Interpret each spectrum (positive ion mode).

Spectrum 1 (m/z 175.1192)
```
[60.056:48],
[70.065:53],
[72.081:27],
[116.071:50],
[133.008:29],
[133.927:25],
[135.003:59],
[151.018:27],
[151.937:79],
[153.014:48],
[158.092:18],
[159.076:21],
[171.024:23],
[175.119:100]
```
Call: Precursor loses NH3 to 158.092. Fragment formulas: 116.071 C5H10NO2+, 72.081 C4H10N+, 70.065 C4H8N+. Composition C6H15N4O2+; not identified further. Observed at 0.4 min.

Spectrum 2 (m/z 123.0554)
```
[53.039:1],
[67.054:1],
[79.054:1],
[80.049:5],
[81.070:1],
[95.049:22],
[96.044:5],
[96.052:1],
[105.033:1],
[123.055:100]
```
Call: Precursor loses HCN to 96.044, HNCO to 80.049. Peaks explained: 96.044 C5H6NO+, 80.049 C5H6N+, 67.054 C5H7+. Composition C6H7N2O+; not identified further. Observed at 0.4 min.

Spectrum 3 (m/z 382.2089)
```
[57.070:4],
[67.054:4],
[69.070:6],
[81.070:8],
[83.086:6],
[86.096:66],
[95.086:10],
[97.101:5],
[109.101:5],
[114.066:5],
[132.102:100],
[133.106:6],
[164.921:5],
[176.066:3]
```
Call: Low-mass fragments fit 132.102 C6H14NO2+, 109.101 C8H13+, 97.101 C7H13+, 95.086 C7H11+, 86.096 C5H12N+, 83.086 C6H11+, 81.070 C6H9+, 69.070 C5H9+. Often a marker: 86.096 (leucine or isoleucine immonium); isomers are possible. No confident formula. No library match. Observed at 0.5 min.

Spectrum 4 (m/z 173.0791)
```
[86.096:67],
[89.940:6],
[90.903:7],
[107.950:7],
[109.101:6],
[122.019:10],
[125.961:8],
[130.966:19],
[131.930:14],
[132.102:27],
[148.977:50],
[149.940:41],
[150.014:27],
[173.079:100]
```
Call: No confident formula. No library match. Observed at 0.5 min.

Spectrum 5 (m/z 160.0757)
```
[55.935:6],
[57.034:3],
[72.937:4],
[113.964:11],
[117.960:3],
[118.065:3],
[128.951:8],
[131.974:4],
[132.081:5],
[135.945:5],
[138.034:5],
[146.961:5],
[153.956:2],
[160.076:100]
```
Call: Precursor loses CO to 132.081, C2H2O to 118.065. Peaks explained: 132.081 C9H10N+, 118.065 C8H8N+, 57.034 C3H5O+. Tentative composition C10H10NO+. Observed at 0.6 min.

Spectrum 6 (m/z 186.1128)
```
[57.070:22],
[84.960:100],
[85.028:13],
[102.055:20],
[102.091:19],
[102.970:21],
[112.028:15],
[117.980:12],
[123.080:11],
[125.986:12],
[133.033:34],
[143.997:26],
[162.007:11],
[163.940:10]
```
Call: Precursor loses C5H7NO3 to 57.070. Tentative composition C9H16NO3+. A better scan would help confirm this. Much of the strong signal is not assigned to this ion. Observed at 0.6 min.

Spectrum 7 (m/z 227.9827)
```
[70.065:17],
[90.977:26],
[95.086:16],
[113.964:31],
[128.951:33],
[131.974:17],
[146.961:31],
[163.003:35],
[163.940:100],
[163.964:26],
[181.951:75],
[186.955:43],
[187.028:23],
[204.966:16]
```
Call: Likely inorganic or metal-containing ion. A better scan would help confirm this. Observed at 1.0 min.

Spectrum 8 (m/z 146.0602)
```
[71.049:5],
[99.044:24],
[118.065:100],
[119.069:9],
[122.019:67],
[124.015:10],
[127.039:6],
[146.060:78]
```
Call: Precursor loses CO to 118.065. Composition C9H8NO+; not identified further. A better scan would help confirm this. Observed at 1.3 min.

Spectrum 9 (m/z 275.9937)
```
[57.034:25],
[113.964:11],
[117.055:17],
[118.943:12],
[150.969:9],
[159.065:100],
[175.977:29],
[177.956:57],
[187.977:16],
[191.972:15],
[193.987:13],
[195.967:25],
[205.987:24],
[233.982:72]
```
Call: Likely inorganic or metal-containing ion. Observed at 1.5 min.

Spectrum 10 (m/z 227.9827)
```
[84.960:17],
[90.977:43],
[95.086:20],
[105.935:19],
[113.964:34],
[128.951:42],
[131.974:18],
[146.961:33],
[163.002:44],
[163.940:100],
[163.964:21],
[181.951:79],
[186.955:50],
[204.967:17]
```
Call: Likely inorganic or metal-containing ion. Observed at 1.6 min.

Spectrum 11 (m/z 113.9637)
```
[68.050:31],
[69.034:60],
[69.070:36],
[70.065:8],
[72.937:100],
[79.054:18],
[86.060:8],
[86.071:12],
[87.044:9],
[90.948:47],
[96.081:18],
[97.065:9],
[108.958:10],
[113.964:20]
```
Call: No confident formula. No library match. Observed at 2.0 min.

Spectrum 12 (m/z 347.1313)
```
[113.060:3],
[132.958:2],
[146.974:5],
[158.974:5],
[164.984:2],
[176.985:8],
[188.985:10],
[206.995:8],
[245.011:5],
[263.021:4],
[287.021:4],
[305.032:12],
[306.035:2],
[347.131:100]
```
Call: Low-mass fragments fit 113.060 C6H9O2+. No confident formula. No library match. Observed at 2.3 min.

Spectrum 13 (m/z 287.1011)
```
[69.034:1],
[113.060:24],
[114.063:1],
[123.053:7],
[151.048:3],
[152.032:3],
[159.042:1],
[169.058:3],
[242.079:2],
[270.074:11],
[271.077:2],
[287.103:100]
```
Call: Precursor loses NH3 to 270.074. Low-mass fragments fit 113.060 C6H9O2+, 69.034 C4H5O+. Candidate ion formulas, none certain: C13H16N2NaO4+ (89% of fragment height). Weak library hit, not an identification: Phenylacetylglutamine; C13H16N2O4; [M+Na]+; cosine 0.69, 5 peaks. Observed at 2.5 min.

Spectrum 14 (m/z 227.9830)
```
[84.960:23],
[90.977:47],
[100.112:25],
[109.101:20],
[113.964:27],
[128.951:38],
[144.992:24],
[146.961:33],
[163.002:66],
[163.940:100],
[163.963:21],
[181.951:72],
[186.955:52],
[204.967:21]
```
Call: Likely inorganic or metal-containing ion. Observed at 2.6 min.

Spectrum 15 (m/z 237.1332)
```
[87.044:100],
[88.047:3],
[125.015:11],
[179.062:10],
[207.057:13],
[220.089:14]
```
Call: Tentative composition C10H21O6+. This spectrum alone may not be enough to confirm it. Observed at 2.7 min.

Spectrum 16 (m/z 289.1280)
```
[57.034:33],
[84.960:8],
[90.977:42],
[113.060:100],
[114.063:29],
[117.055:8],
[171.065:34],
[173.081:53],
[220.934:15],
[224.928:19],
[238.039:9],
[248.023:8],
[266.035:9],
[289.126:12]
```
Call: Tentative composition C13H21O7+. Observed at 2.7 min.

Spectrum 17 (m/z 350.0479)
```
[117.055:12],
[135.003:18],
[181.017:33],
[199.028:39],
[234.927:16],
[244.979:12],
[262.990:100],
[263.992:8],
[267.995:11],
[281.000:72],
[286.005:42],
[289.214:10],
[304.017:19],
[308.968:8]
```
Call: Low-mass fragments fit 117.055 C5H9O3+. No confident formula. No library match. Observed at 2.9 min.

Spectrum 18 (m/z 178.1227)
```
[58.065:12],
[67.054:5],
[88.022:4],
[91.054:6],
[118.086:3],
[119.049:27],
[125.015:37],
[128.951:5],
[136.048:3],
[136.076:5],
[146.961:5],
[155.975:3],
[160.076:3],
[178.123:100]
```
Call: Precursor loses C3H6 to 136.076, C3H9N to 119.049. Peaks explained: 119.049 C8H7O+, 91.054 C7H7+, 67.054 C5H7+, 58.065 C3H8N+. C11H16NO+; most likely C11H15NO as [M+H]+. No structure assigned. Observed at 3.0 min.

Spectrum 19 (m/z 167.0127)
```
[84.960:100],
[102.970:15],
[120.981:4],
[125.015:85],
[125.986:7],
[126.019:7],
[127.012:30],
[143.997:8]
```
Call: Probably not a sample metabolite as such: calcium adduct ion, CaC5H7N2O2+. Observed at 3.1 min.

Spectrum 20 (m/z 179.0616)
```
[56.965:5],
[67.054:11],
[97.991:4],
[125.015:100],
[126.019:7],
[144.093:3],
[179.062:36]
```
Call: Tentative composition C11H12Cl+. May be an in-source fragment. Observed at 3.1 min.

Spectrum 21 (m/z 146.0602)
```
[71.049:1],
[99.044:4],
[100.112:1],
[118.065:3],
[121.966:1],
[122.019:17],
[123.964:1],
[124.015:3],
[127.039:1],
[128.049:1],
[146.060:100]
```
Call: Precursor loses CO to 118.065. Tentative composition C9H8NO+. This spectrum alone may not be enough to confirm it. Observed at 3.2 min.

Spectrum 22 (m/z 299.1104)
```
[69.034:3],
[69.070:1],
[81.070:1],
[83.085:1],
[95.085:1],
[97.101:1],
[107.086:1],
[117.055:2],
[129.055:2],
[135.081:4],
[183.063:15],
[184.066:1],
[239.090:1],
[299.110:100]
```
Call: Tentative composition C12H20NaO7+. Observed at 3.6 min.

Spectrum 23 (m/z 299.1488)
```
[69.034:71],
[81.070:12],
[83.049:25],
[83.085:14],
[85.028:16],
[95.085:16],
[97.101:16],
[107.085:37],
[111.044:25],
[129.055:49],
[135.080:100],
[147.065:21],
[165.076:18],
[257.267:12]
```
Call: C15H23O6+; most likely C15H22O6 as [M+H]+. No structure assigned. A better scan would help confirm this. Observed at 3.7 min.
Possible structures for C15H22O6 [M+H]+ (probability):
- Cc1ccc(C2OCC(O)C(C(O)C(O)CO)O2)cc1C (0.11)
- Cc1ccc(C2OC(CO)C(O)C(C(O)CO)O2)cc1C (0.09)
- Cc1ccc(C2OCC(O)C(C(O)C(O)CO)O2)c(C)c1 (0.04)
- something else (0.76)

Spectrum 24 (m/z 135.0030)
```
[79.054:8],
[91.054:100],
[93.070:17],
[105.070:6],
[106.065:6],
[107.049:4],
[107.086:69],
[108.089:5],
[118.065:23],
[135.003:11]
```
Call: No confident formula. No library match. Observed at 3.7 min.

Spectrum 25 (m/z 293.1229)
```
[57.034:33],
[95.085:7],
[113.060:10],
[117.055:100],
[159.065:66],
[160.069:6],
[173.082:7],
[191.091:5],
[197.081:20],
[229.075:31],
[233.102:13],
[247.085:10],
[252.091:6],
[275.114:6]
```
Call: Precursor loses C2H4O2 to 233.102. C12H21O8+; most likely C12H20O8 as [M+H]+. No structure assigned. A better scan would help confirm this. Observed at 3.8 min.
Possible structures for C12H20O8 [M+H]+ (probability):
- [3-(2,3-diacetyloxypropoxy)-2-hydroxypropyl] acetate, CC(=O)OCC(O)COCC(COC(C)=O)OC(C)=O (0.21)
- CC(=O)OCC(COCC(CO)OC(C)=O)OC(C)=O (0.12)
- [2-(2,3-diacetyloxypropoxy)-3-hydroxypropyl] acetate, CC(=O)OCC(CO)OCC(COC(C)=O)OC(C)=O (0.08)
- something else (0.59)

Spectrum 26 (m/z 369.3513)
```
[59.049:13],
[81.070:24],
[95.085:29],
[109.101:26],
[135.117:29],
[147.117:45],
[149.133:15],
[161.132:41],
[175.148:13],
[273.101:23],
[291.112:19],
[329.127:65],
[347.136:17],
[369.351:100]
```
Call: Peaks explained: 161.132 C12H17+, 147.117 C11H15+, 95.085 C7H11+. Composition C27H45+; not identified further. Observed at 4.5 min.
Possible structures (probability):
- Cholesterol, CC(C)CCCC(C)C1CCC2C3CC=C4CC(O)CCC4(C)C3CCC12C as [M+H-H2O]+ (0.28)
- 5alpha-cholest-7-en-3beta-ol, CC(C)CCCC(C)C1CCC2C3=CCC4CC(O)CCC4(C)C3CCC21C as [M+H-H2O]+ (0.11)
- CC(C)CCCC(C)C1CCC2C3C(CCC12C)C1(C)CCC(O)CC12CC32 as [M+H-H2O]+ (0.03)
- C=C(CCCC(C)C)C1CCC2C3CC=C4CCCCC4(C)C3CCC12C as [M+H]+ (0.03)
- something else (0.55)

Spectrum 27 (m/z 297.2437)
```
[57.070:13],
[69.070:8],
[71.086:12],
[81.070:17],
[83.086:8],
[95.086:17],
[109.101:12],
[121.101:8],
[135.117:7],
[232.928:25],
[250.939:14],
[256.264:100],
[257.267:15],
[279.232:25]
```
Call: Precursor loses H2O to 279.232. Assigned ions: 279.232 C18H31O2+, 81.070 C6H9+. Composition C18H33O3+; not identified further. Much of the strong signal is not assigned to this ion. Observed at 4.7 min.

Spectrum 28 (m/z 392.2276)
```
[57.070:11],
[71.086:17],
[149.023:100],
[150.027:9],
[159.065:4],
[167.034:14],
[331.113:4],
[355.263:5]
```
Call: Low-mass fragments fit 71.086 C5H11+, 57.070 C4H9+. No confident formula. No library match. Observed at 5.2 min.

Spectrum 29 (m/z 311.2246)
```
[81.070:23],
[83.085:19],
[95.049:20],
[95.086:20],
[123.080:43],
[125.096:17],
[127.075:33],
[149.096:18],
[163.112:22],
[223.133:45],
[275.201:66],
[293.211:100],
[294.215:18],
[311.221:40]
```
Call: Low-mass fragments fit 95.086 C7H11+, 95.049 C6H7O+, 83.085 C6H11+, 81.070 C6H9+. No confident formula. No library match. Observed at 5.2 min.

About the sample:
Mass spectrometer: Q Exactive
Study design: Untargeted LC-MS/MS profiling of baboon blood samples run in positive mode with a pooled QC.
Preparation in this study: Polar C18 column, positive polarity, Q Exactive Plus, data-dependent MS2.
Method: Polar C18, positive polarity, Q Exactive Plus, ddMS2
Run type: pooled QC
Project: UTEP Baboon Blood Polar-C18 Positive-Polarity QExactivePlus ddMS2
